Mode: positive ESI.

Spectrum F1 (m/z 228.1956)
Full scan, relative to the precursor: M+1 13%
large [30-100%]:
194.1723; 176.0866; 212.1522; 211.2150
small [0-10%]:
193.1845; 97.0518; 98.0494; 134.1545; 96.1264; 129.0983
Ion formula probably C13H26NO2+. A better scan would help confirm this. Much of the strong signal is not assigned to this ion. Retention time: 35.6 min. Energy setting: 35.

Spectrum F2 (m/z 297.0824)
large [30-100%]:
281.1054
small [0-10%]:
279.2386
Reads as siloxane background ion. A better scan would help confirm this. Retention time: 35.8 min. Energy setting: 35.

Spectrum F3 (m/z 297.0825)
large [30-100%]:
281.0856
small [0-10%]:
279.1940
Reads as siloxane background ion. A better scan would help confirm this. Retention time: 35.8 min. Energy setting: 35.

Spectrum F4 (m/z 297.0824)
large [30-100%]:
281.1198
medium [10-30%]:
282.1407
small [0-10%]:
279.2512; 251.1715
Reads as siloxane background ion. A better scan would help confirm this. Retention time: 36.2 min. Energy setting: 35.

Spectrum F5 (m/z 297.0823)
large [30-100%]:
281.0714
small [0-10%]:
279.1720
Reads as siloxane background ion. A better scan would help confirm this. Retention time: 37.6 min. Energy setting: 35.

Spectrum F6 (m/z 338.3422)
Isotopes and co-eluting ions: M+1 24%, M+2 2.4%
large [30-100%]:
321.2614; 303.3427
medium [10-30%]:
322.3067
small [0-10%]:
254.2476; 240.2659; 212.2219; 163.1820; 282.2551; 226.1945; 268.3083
Ion formula probably C22H44NO+. A better scan would help confirm this. Much of the strong signal is not assigned to this ion. Retention time: 47.5 min. Energy setting: 35.

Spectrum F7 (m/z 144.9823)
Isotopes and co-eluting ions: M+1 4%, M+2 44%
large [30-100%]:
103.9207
Reads as inorganic or metal-containing ion. A better scan would help confirm this. Retention time: 51.9 min. Energy setting: 35.

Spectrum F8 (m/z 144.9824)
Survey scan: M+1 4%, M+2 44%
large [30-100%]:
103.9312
Reads as inorganic or metal-containing ion. A better scan would help confirm this. Retention time: 51.9 min. Energy setting: 35.

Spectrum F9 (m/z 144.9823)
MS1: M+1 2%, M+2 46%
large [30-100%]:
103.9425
Reads as inorganic or metal-containing ion. A better scan would help confirm this. Retention time: 52.1 min. Energy setting: 35.

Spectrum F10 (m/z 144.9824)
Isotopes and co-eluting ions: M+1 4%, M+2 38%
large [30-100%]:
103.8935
Reads as inorganic or metal-containing ion. A better scan would help confirm this. Retention time: 54.1 min. Energy setting: 35.

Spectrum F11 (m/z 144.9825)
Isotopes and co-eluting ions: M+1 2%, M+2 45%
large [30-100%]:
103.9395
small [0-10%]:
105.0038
Reads as inorganic or metal-containing ion. A better scan would help confirm this. Retention time: 54.4 min. Energy setting: 35.

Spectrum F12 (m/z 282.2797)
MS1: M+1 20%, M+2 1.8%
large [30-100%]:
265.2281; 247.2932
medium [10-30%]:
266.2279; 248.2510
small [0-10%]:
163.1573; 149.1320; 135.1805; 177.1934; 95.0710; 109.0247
Ion formula probably C18H36NO+. A better scan would help confirm this. Much of the strong signal is not assigned to this ion. Retention time: 55.3 min. Energy setting: 35.

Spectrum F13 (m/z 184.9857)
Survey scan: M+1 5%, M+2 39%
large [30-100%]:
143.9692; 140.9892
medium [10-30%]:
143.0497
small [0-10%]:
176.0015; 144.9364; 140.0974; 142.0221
Reads as inorganic or metal-containing ion. A better scan would help confirm this. Retention time: 56.9 min. Energy setting: 35.

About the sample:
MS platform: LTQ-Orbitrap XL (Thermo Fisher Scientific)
This injection: blank or medium control
Study: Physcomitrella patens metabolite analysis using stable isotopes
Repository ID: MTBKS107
